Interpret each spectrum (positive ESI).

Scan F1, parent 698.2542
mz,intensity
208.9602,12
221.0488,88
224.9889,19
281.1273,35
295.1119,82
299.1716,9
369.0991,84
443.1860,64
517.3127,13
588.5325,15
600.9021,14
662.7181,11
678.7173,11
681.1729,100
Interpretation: Reads as siloxane background ion. This scan alone may not settle the call. (p = 0.93). RT 0.8 min.

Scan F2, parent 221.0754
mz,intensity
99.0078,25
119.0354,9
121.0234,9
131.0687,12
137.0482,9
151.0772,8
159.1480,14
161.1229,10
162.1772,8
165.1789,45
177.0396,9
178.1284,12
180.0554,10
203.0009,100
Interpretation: Low-mass fragments fit 99.0078 C4H3O3+. RT 1.0 min.

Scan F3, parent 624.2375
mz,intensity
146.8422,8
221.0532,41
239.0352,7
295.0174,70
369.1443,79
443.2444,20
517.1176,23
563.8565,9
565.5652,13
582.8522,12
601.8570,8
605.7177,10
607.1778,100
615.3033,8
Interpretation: Reads as siloxane background ion. This scan alone may not settle the call. (p = 0.84). RT 2.0 min.

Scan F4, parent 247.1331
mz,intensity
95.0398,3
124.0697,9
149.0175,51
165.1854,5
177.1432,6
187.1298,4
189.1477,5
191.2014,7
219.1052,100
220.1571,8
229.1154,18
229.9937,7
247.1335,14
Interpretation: The ion is C15H19O3+. This scan alone may not settle the call. Some main peaks are unassigned, so the spectrum may be mixed. RT 4.1 min.

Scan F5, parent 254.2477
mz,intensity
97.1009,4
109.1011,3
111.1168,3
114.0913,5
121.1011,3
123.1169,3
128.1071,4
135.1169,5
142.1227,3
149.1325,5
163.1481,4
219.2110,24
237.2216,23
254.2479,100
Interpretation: Tentatively the lipid FA 16:1 amide (C16H31NO, [M+H]+). (p = 0.54). RT 11.6 min.
Assigned peaks: 254.2479 C16H32NO+ (precursor); 237.2216 C16H29O+ (loss of NH3); 219.2110 C16H27+ (loss of H2O + NH3); 142.1227 C8H16NO+; 135.1169 C10H15+; 128.1071 C7H14NO+; 123.1169 C9H15+; 121.1011 C9H13+; 114.0913 C6H12NO+; 111.1168 C8H15+; 109.1011 C8H13+; 97.1009 C7H13+

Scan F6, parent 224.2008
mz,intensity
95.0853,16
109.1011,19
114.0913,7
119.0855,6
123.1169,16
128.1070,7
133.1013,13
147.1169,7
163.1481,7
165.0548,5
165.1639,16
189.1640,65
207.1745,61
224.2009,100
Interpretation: Tentatively the lipid FA 14:2 amide (C14H25NO, [M+H]+). (p = 0.75). RT 12.3 min.
Assigned peaks: 224.2009 C14H26NO+ (precursor); 207.1745 C14H23O+ (loss of NH3); 189.1640 C14H21+ (loss of H2O + NH3); 165.1639 C12H21+ (loss of C2H5NO); 163.1481 C12H19+ (loss of C2H7NO); 147.1169 C11H15+ (loss of C3H11NO); 128.1070 C7H14NO+ (loss of C7H12); 123.1169 C9H15+; 119.0855 C9H11+; 114.0913 C6H12NO+; 109.1011 C8H13+; 95.0853 C7H11+

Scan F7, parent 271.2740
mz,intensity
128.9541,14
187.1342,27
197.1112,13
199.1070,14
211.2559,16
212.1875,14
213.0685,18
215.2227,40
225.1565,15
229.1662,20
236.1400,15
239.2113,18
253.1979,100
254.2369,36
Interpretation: Not annotated. RT 14.8 min.

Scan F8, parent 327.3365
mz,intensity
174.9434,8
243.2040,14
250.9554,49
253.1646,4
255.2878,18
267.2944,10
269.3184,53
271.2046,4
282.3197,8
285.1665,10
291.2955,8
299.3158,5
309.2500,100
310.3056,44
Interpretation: Best ion formula, uncertain: C20H43N2O+. RT 26.9 min.

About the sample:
Species: Homo sapiens
Instrument: LTQ Orbitrap Velos
Method: lipidomics, positive mode
Treatment: MERS-CoV delta16 mutant infection
Material: Calu-3 2B4 cells
Time: 18 hours
Study: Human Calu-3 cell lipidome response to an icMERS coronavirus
